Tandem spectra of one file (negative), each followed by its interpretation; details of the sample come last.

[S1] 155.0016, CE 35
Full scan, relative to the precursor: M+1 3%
strong (>30%): 59.0135 [C2H3O2- (loss of CH4O3S)]
-> Ion formula probably C3H7O5S-. The call may need more than this one scan. Estimated probability 0.78. Eluted at 20.1 min.
Chance of each structure for C3H8O5S [M-H]-: 0.45 LLQ, O=S(=O)(O)CC(O)CO; 0.03 2,2-dihydroxypropane-1-sulfonic acid, CC(O)(O)CS(=O)(=O)O; 0.52 something else

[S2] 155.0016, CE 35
strong (>30%): 59.0135 [C2H3O2- (loss of CH4O3S)]
-> Ion formula probably C3H7O5S-. The call may need more than this one scan. Estimated probability 0.75. Eluted at 20.3 min.
Chance of each structure for C3H8O5S [M-H]-: 0.39 LLQ, O=S(=O)(O)CC(O)CO; 0.61 something else

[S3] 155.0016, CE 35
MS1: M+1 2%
strong (>30%): 59.0135 [C2H3O2- (loss of CH4O3S)]
-> Ion formula probably C3H7O5S-. The call may need more than this one scan. Estimated probability 0.78. Eluted at 20.4 min.
Chance of each structure for C3H8O5S [M-H]-: 0.45 LLQ, O=S(=O)(O)CC(O)CO; 0.03 2,2-dihydroxypropane-1-sulfonic acid, CC(O)(O)CS(=O)(=O)O; 0.52 something else

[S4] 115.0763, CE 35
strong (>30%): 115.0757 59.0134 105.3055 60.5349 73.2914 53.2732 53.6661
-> The ion is C6H11O2-. This scan alone may not settle the call. The spectrum may be mixed. Eluted at 20.3 min.

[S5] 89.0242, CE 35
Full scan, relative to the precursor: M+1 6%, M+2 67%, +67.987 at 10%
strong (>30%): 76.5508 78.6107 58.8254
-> The ion is C3H5O3-. May be an in-source fragment. Much of the strong signal is not assigned to this ion. Eluted at 20.2 min.

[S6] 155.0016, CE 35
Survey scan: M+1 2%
strong (>30%): 59.0135 [C2H3O2- (loss of CH4O3S)]
-> Ion formula probably C3H7O5S-. The call may need more than this one scan. Estimated probability 0.79. Eluted at 20.2 min.
Chance of each structure for C3H8O5S [M-H]-: 0.45 LLQ, O=S(=O)(O)CC(O)CO; 0.03 2,2-dihydroxypropane-1-sulfonic acid, CC(O)(O)CS(=O)(=O)O; 0.52 something else

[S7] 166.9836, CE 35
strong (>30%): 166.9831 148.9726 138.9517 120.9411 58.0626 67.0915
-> Likely inorganic or metal-containing ion. Estimated probability 0.65. Eluted at 20.4 min.

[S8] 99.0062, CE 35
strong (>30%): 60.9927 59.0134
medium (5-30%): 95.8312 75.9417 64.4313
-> Probably not a sample metabolite as such: salt cluster ion, C2H4O3Na-. This scan alone may not settle the call. Estimated probability 0.95. The spectrum may be mixed. Eluted at 20.4 min.

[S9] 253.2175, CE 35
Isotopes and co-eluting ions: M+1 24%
strong (>30%): 253.2170 [precursor]
medium (5-30%): 59.0134 [C2H3O2-] 135.0591 131.1650
-> Ion formula probably C16H29O2-. Estimated probability 0.50. Eluted at 20.4 min.
Chance of each structure for C16H30O2 [M-H]-: 0.25 11Z-Tetradecenyl acetate, CCC=CCCCCCCCCCCOC(C)=O; 0.75 something else

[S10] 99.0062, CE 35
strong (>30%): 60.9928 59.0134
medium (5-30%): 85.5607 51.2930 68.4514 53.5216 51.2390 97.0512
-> Probably not a sample metabolite as such: salt cluster ion, C2H4O3Na-. This scan alone may not settle the call. Estimated probability 0.95. The spectrum may be mixed. Eluted at 20.4 min.

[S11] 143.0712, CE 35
strong (>30%): 59.0135 [C2H3O2- (loss of C5H8O)]
medium (5-30%): 80.9163
weak (<5%): 123.4249 53.3517 115.4591
-> Ion C7H11O3-, likely [M-H]- of C7H12O3; structure open. Estimated probability 0.70. The spectrum may be mixed. Eluted at 20.2 min.

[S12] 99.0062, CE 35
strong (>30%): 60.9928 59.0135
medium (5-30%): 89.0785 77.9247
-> Probably not a sample metabolite as such: salt cluster ion, C2H4O3Na-. This scan alone may not settle the call. Estimated probability 0.95. The spectrum may be mixed. Eluted at 20.3 min.

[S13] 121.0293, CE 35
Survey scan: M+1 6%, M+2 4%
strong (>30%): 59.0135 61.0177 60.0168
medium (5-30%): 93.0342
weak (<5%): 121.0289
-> Ion C7H5O2-, likely [M-H]- of C7H6O2; structure open. Eluted at 20.3 min.

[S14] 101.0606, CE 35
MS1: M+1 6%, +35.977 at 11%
strong (>30%): 59.0135 [C2H3O2- (loss of C3H6)] 101.0603 [precursor]
medium (5-30%): 80.1279 53.5979 64.1499 75.9495
-> Ion C5H9O2-, likely [M-H]- of C5H10O2; structure open. This scan alone may not settle the call. Estimated probability 0.80. Eluted at 20.2 min.

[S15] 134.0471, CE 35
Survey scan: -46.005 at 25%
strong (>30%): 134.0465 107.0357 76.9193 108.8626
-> Ion formula probably C5H4N5-. Eluted at 20.4 min.

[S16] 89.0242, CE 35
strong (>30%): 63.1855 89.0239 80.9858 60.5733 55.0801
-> The ion is C3H5O3-. May be an in-source fragment. Much of the strong signal is not assigned to this ion. Eluted at 20.3 min.

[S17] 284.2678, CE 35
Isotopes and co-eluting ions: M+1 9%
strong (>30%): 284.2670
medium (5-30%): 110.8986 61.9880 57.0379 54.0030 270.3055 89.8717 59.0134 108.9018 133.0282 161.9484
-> Ion formula probably C18H35O2-. The selected precursor is its M+1 isotope peak. Eluted at 20.4 min.

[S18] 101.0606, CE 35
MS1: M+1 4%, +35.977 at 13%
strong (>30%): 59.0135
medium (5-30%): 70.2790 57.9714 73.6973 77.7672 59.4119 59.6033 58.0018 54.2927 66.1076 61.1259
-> Ion formula probably C5H9O2-. Much of the strong signal is not assigned to this ion. Eluted at 20.3 min.

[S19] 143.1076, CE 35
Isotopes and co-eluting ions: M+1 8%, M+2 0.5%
strong (>30%): 59.0135 [C2H3O2- (loss of C6H12)] 143.1073 [precursor]
medium (5-30%): 80.9164
weak (<5%): 99.0058
-> Ion C8H15O2-, likely [M-H]- of C8H16O2; structure open. Estimated probability 0.79. Eluted at 20.1 min.
Chance of each structure for C8H16O2 [M-H]-: 0.33 octanoate, CCCCCCCC(=O)O; 0.04 Hexyl acetate, CCCCCCOC(C)=O; 0.63 something else

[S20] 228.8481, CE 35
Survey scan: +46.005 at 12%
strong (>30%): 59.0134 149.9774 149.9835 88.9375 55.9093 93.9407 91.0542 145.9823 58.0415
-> Likely inorganic or metal-containing ion. Estimated probability 0.65. Eluted at 20.3 min.

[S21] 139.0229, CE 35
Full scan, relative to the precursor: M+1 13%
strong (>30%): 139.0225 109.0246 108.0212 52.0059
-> The ion is C6H4NO3-. The selected precursor is its M+1 isotope peak. Eluted at 20.4 min.

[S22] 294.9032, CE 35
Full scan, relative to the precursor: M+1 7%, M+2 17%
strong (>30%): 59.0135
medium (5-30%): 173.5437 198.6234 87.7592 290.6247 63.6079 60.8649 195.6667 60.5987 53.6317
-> Probably not a sample metabolite as such: salt cluster ion, C4H6O8ClK2-. This scan alone may not settle the call. Estimated probability 0.95. Eluted at 20.2 min.

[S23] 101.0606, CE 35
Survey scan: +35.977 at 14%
strong (>30%): 59.0135 [C2H3O2- (loss of C3H6)]
medium (5-30%): 101.0603 [precursor] 64.6674 67.6488 90.3066 79.7419 66.9331
-> Ion C5H9O2-, likely [M-H]- of C5H10O2; structure open. This scan alone may not settle the call. Estimated probability 0.74. Eluted at 20.3 min.

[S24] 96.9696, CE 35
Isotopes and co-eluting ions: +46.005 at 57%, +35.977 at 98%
strong (>30%): 60.9928 [CHO3- (loss of HCl)]
medium (5-30%): 53.2104 61.5116
-> Ion formula probably CH2ClO3-. This scan alone may not settle the call. Estimated probability 0.86. Eluted at 20.4 min.
Chance of each structure: 0.15 chloromethanetriol, OC(O)(O)Cl as [M-H]-; 0.14 Carbonic acid, O=C(O)O as [M+Cl]-; 0.71 something else

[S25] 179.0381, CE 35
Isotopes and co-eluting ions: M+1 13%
strong (>30%): 59.0135 [C2H3O2-]
weak (<5%): 66.2598 125.5104 89.3201 83.8026 104.5097 155.1776 63.3261 94.3935 53.4180
-> Ion C6H11O4S-, likely [M-H]- of C6H12O4S; structure open. This scan alone may not settle the call. Estimated probability 0.84. Eluted at 20.4 min.

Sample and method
Species: Vibrio cholerae
Acquired on: Thermo Fusion Orbitrap
Material: bacterial cells
Strain: N16961 background
Method: hilic neg
Run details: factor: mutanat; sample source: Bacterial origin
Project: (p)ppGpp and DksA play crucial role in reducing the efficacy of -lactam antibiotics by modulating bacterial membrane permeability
